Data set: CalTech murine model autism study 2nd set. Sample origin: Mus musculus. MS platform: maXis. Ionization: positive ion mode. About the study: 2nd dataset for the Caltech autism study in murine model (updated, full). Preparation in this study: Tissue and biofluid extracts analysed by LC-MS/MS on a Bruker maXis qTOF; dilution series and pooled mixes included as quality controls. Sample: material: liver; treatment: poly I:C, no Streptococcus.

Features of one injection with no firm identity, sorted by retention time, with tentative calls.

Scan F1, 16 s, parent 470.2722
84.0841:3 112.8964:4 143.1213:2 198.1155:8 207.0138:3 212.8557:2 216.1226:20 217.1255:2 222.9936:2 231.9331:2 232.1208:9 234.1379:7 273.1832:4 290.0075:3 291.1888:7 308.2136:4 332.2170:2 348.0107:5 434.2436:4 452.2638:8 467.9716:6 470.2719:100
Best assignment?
Ion formula probably C19H40N3O10+.
Possible structures for C19H39N3O10 [M+H]+ (probability): O=C(CNCCCCNCCCNCC(=O)C(O)C(O)C(O)CO)C(O)C(O)C(O)CO 33% | none of these 67%
Peaks: 198.1155 = C13H14N2+• | 207.0138 = C6H7O8+ | 216.1226 = C10H18NO4+ | 232.1208 = C13H16N2O2+• | 234.1379 = C13H18N2O2+• | 273.1832 = C13H25N2O4+ | 332.2170 = C15H30N3O5+ | 452.2638 = C19H38N3O9+ (loss of H2O) | 470.2719 = C19H40N3O10+ precursor

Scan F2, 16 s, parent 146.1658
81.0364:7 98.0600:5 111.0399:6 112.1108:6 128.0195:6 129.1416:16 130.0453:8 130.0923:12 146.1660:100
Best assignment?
Ion formula probably C7H20N3+.

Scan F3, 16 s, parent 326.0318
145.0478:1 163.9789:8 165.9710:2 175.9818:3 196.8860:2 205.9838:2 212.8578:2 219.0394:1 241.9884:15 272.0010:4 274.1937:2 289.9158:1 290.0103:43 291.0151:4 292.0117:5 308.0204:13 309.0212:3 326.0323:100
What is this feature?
Losses from the precursor: H2O to 308.0204, 2 H2O to 290.0103, C6H10O5 to 163.9789. Formula: undetermined. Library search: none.

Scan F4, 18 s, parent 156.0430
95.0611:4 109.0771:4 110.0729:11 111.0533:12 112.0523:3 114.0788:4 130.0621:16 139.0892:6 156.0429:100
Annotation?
Losses from the precursor: CO2 to 112.0523. Formula: undetermined. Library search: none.

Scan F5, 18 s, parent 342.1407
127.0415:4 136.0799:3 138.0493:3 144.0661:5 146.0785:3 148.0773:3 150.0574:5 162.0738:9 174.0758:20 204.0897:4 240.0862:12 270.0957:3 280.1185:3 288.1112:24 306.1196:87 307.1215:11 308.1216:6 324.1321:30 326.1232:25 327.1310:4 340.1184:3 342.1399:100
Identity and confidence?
Losses from the precursor: H2O to 324.1321, 2 H2O to 306.1196. By mass alone: 144.0661 C6H10NO3+. Formula: undetermined. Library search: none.

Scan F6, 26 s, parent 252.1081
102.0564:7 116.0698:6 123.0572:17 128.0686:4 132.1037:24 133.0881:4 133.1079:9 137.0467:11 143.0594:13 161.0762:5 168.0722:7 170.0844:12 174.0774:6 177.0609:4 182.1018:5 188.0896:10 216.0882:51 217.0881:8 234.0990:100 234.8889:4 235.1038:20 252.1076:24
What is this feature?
[M+H]+ of C10H13N5O3; a weak lead is Deoxyadenosine, Nc1ncnc2c1ncn2C1CC(O)C(CO)O1 or something close to it. This scan alone may not settle the call.
Possible structures for C10H13N5O3 [M+H]+ (probability): Deoxyadenosine, Nc1ncnc2c1ncn2C1CC(O)C(CO)O1 43% | 5'-deoxyadenosine, CC1OC(n2cnc3c(N)ncnc32)C(O)C1O 3% | cordycepin, Nc1ncnc2c1ncn2C1OC(CO)CC1O 3% | none of these 51%
Peaks: 102.0564 = C4H8NO2+ | 137.0467 = C5H5N4O+ | 143.0594 = C9H7N2+ | 174.0774 = C8H8N5+ (loss of C2H6O3) | 216.0882 = C10H10N5O+ (loss of 2 H2O) | 234.0990 = C10H12N5O2+ (loss of H2O) | 252.1076 = C10H14N5O3+ precursor

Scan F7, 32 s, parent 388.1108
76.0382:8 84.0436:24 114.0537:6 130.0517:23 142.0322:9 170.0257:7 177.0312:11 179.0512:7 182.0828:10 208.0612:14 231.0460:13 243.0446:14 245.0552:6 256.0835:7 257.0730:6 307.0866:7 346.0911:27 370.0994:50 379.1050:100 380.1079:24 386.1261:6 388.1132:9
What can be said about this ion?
Losses from the precursor: H2O to 370.0994. By mass alone: 76.0382 C2H6NO2+. Formula: undetermined. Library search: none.

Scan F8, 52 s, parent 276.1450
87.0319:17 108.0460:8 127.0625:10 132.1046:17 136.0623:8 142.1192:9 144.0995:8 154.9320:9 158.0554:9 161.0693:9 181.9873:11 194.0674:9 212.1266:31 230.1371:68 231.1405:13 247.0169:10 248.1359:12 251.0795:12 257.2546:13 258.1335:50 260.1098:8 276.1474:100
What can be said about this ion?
Losses from the precursor: H2O to 258.1335. Formula: undetermined. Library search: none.

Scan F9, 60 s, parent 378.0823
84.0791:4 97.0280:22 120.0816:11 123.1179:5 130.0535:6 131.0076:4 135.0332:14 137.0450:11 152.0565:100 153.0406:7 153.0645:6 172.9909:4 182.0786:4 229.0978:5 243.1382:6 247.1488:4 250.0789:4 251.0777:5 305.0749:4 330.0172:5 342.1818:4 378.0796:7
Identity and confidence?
Ion formula probably C11H17N5O8P+.
Possible structures for C11H16N5O8P [M+H]+ (probability): COP(=O)(O)OCC1OC(n2cnc3c(=O)[nH]c(N)nc32)C(O)C1O 21% | COC1C(COP(=O)(O)O)OC(n2cnc3c(=O)[nH]c(N)nc32)C1O 6% | COC1C(O)C(COP(=O)(O)O)OC1n1cnc2c(=O)[nH]c(N)nc21 5% | COC1C(OP(=O)(O)O)C(CO)OC1n1cnc2c(=O)[nH]c(N)nc21 4% | CC1(O)C(O)C(COP(=O)(O)O)OC1n1cnc2c(=O)[nH]c(N)nc21 3% | none of these 61%
Peaks: 97.0280 = C5H5O2+ | 120.0816 = C8H10N+ | 378.0796 = C11H17N5O8P+ precursor

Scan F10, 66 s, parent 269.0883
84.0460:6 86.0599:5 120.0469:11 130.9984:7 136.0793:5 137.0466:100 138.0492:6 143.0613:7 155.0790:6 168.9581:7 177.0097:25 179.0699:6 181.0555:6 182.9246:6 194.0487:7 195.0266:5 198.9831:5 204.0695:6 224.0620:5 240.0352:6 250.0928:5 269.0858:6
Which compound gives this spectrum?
C10H13N4O5+; most likely C10H12N4O5 as [M+H]+. No structure assigned.
Possible structures for C10H12N4O5 [M+H]+ (probability): Inosine, O=c1nc[nH]c2c1ncn2C1OC(CO)C(O)C1O 10% | Allopurinol riboside, OCC1OC(n2ncc3c(O)ncnc32)C(O)C1O 6% | none of these 84%
Peaks: 86.0599 = C4H8NO+ | 130.9984 = C4H3O5+ | 137.0466 = C5H5N4O+ | 143.0613 = C9H7N2+ | 269.0858 = C10H13N4O5+ precursor

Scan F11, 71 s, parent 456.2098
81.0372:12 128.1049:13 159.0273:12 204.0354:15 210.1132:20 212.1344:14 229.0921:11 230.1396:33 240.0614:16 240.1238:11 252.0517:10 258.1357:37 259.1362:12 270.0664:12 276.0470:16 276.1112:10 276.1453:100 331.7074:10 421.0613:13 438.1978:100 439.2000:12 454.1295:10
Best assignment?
C18H34NO12+; most likely C18H33NO12 as [M+H]+. No structure assigned. This scan alone may not settle the call.
Possible structures for C18H33NO12 [M+H]+ (probability): CC(C)CC(NCC1(O)OCC(O)C(OC2OC(CO)C(O)C(O)C2O)C1O)C(=O)O 26% | CC(C)CC(NCC1(O)OC(CO)C(OC2OC(CO)C(O)C(O)C2O)C1O)C(=O)O 16% | none of these 58%
Peaks: 204.0354 = C3H10NO9+ | 210.1132 = C11H16NO3+ | 229.0921 = C7H17O8+ | 230.1396 = C11H20NO4+ | 240.0614 = C11H12O6+• | 240.1238 = C12H18NO4+ | 258.1357 = C12H20NO5+ | 276.1453 = C12H22NO6+ | 438.1978 = C18H32NO11+ (loss of H2O)

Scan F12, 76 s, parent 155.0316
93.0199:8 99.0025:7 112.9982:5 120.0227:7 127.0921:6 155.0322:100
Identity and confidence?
Ion formula probably C5H8NaO4+.

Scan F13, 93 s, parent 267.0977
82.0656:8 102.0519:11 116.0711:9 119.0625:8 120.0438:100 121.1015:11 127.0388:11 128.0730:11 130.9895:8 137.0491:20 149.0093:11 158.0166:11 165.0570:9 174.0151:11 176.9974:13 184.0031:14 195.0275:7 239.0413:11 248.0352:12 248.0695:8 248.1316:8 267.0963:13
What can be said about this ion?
[M+H]+ of C12H14N2O5; a weak lead is Aminobenzoyl-glutamate, Nc1ccc(C(=O)NC(CCC(=O)O)C(=O)O)cc1 or something close to it.

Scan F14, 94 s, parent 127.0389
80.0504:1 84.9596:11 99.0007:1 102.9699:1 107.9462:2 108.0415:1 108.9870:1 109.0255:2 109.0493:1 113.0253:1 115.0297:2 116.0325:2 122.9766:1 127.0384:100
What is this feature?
Ion formula probably C6H7O3+. This scan alone may not settle the call.

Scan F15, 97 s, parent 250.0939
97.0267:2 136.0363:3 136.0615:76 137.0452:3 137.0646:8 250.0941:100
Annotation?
Composition C10H12N5O3+; not identified further.
Possible structures (probability): Adenosine, Nc1ncnc2c1ncn2C1OC(CO)C(O)C1O as [M+H-H2O]+ 30% | Nc1ncnc2c1ncn2C1OC(CO)=CC1O as [M+H]+ 7% | 5-(6-aminopurin-9-yl)-3-hydroxyoxolane-2-carbaldehyde, Nc1ncnc2c1ncn2C1CC(O)C(C=O)O1 as [M+H]+ 5% | none of these 58%
Peaks: 136.0615 = C5H6N5+ | 250.0941 = C10H12N5O3+ precursor
